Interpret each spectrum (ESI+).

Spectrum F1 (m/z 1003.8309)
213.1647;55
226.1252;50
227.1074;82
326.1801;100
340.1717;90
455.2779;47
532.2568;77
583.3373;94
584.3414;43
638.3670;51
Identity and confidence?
Tentative composition C63H112NaO7+. Much of the strong signal is not assigned to this ion. RT 5.5 min.

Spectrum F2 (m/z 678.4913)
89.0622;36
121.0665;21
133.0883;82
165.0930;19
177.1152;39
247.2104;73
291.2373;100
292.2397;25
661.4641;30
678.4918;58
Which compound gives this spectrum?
Precursor loses NH3 to 661.4641. RT 7.6 min.

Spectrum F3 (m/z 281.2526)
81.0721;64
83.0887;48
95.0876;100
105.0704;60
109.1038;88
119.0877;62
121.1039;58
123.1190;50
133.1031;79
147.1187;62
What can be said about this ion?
Not annotated. RT 7.3 min.

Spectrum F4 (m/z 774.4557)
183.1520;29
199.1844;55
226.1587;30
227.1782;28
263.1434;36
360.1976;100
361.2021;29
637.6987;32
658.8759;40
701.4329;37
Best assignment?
Unknown. RT 5.0 min.

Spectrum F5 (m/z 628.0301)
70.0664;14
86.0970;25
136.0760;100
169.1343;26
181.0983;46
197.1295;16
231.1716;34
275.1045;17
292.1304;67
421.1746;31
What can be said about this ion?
Low-mass fragments fit 169.1343 C9H17N2O+, 136.0760 C8H10NO+, 86.0970 C5H12N+. Often a marker: 136.0760 (tyrosine immonium), 86.0970 (leucine or isoleucine immonium); isomers are possible. RT 4.9 min.

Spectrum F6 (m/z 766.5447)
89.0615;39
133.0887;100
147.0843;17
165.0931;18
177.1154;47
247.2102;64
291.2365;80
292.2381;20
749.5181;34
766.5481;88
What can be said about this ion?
Precursor loses NH3 to 749.5181. RT 7.6 min.

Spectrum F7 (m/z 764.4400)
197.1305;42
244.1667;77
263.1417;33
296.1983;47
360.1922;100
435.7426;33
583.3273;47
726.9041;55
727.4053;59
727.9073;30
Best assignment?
No confident match or formula. RT 4.9 min.

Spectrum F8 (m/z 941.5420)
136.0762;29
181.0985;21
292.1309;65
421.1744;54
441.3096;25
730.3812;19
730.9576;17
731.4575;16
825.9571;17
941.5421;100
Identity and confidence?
Low-mass fragments fit 136.0762 C8H10NO+. Often a marker: 136.0762 (tyrosine immonium); isomers are possible. RT 4.9 min.

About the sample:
Source given for the study: food metagenome
Instrument: maXis
Preparation in this study: Ethanol extraction of food samples; C18 reversed-phase UHPLC on a Bruker maXis Impact, positive-mode LC-MS/MS.
Method: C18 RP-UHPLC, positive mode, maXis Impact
Food group: Infant_formula_NFS
Extract: ethanol
Material: Formula (go max)
Data set: GFOP - Food - Plate15 grain
Repository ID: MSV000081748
